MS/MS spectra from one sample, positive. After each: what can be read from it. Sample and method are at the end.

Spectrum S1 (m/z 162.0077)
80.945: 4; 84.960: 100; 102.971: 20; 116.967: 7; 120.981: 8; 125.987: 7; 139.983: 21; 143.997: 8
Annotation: Reads as inorganic or metal-containing ion. RT = 9.0 min

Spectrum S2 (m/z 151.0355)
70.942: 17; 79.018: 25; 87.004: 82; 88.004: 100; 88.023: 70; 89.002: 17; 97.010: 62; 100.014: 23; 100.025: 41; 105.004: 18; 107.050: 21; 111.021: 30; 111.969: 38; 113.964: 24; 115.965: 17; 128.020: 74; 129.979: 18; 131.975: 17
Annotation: Unknown. RT = 9.0 min

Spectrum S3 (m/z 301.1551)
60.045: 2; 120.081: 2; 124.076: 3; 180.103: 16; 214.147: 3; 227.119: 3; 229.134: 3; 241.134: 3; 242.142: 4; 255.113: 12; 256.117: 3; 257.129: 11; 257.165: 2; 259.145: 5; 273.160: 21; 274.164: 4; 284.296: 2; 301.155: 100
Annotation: The ion is C17H21N2O3+. This scan alone may not settle the call. RT = 6.0 min.
Fragment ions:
- 301.155 = C17H21N2O3+ (precursor)
- 273.160 = C16H21N2O2+ loss of CO
- 259.145 = C15H19N2O2+ loss of C2H2O
- 257.165 = C16H21N2O+ loss of CO2
- 257.129 = C15H17N2O2+ loss of C2H4O
- 255.113 = C15H15N2O2+ loss of C2H6O
- 242.142 = C15H18N2O+•
- 241.134 = C15H17N2O+ loss of C2H4O2
- 229.134 = C14H17N2O+ loss of C3H4O2
- 227.119 = C14H15N2O+ loss of C3H6O2
- 214.147 = C14H18N2+•
- 180.103 = C10H14NO2+
- 124.076 = C7H10NO+
- 120.081 = C8H10N+
- 60.045 = C2H6NO+

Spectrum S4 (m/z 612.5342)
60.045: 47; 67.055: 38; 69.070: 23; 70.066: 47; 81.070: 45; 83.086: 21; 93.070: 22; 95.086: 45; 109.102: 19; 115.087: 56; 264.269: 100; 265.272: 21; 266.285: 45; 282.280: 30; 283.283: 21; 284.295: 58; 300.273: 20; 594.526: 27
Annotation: Precursor loses H2O to 594.526. By mass alone: 115.087 C5H11N2O+, 109.102 C8H13+, 95.086 C7H11+, 93.070 C7H9+, 83.086 C6H11+, 81.070 C6H9+, 70.066 C4H8N+, 69.070 C5H9+, 67.055 C5H7+, 60.045 C2H6NO+. Possible markers: 70.066 (proline immonium). Formula candidates: C35H70N3O5+ (score 0.08, explains 84%). RT = 6.7 min

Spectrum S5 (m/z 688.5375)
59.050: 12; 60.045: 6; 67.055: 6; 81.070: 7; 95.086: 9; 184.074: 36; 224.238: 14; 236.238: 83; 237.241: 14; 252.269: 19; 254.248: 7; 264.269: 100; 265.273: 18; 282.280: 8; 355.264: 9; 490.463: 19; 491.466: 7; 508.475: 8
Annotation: By mass alone: 95.086 C7H11+, 81.070 C6H9+, 67.055 C5H7+, 60.045 C2H6NO+, 59.050 C3H7O+. RT = 6.1 min

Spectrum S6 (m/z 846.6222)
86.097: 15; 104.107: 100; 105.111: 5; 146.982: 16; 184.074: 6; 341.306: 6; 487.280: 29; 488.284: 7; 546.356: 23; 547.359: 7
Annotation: By mass alone: 104.107 C5H14NO+, 86.097 C5H12N+. Possible markers: 104.107 (choline). RT = 5.4 min

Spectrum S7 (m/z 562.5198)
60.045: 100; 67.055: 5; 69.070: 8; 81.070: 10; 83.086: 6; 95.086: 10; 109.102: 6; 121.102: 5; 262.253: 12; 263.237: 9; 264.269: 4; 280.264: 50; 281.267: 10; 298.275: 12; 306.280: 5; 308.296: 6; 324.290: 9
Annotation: A weak lead: Cer 36:2;O3, C36H69NO4, [M+H-H2O]+. RT = 6.6 min.
Fragment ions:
- 324.290 = C20H38NO2+
- 308.296 = C20H38NO+
- 306.280 = C20H36NO+
- 298.275 = C18H36NO2+
- 280.264 = C18H34NO+
- 264.269 = C18H34N+
- 263.237 = C18H31O+
- 262.253 = C18H32N+
- 121.102 = C9H13+
- 109.102 = C8H13+
- 95.086 = C7H11+
- 83.086 = C6H11+
- 81.070 = C6H9+
- 69.070 = C5H9+
- 67.055 = C5H7+
- 60.045 = C2H6NO+

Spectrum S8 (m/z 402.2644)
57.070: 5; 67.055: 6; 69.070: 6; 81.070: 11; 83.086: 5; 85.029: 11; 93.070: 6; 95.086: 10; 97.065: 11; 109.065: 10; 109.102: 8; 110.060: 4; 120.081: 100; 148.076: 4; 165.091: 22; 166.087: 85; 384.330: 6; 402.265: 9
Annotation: Likely formula C24H35NO4 ([M+H]+, ion C24H36NO4+). RT = 5.7 min.
Fragment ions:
- 402.265 = C24H36NO4+ (precursor)
- 166.087 = C9H12NO2+
- 165.091 = C10H13O2+
- 148.076 = C9H10NO+
- 120.081 = C8H10N+
- 110.060 = C6H8NO+
- 109.102 = C8H13+
- 109.065 = C7H9O+
- 97.065 = C6H9O+
- 95.086 = C7H11+
- 93.070 = C7H9+
- 85.029 = C4H5O2+
- 83.086 = C6H11+
- 81.070 = C6H9+
- 69.070 = C5H9+
- 67.055 = C5H7+
- 57.070 = C4H9+

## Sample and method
Source: Mus musculus
MS platform: Q-Exactive
Sample metadata: material: feces
Project: assorted dataset
